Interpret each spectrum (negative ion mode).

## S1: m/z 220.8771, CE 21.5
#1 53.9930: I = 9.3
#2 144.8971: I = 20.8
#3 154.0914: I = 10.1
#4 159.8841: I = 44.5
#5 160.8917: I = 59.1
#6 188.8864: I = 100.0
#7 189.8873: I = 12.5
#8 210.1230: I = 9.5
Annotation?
Reads as inorganic or metal-containing ion. Estimated probability 0.80. Retention time: 8.6 min.

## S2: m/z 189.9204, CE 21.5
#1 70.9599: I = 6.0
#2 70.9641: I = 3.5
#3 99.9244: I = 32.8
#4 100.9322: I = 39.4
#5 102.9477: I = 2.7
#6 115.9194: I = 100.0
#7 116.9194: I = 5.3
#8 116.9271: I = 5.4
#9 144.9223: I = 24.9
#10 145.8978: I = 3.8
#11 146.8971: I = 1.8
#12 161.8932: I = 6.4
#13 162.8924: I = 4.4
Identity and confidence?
Reads as inorganic or metal-containing ion. Estimated probability 0.80. Retention time: 8.6 min.

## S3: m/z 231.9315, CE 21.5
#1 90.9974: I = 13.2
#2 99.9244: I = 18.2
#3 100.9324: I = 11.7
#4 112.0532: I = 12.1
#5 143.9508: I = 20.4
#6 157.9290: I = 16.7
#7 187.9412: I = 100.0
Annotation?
Reads as inorganic or metal-containing ion. Estimated probability 0.80. Retention time: 8.6 min.

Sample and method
Sample origin: Solanum lycopersicum
Mass spectrometer: Thermo Q Exactive Plus Orbitrap
Sample metadata: extract: isopropanol/chloroform/methanol lipid extraction; strain: Moneymaker; method: C30 reversed phase, negative mode; material: roots; treatment: hypoxia (48 h waterlogging)
Dataset: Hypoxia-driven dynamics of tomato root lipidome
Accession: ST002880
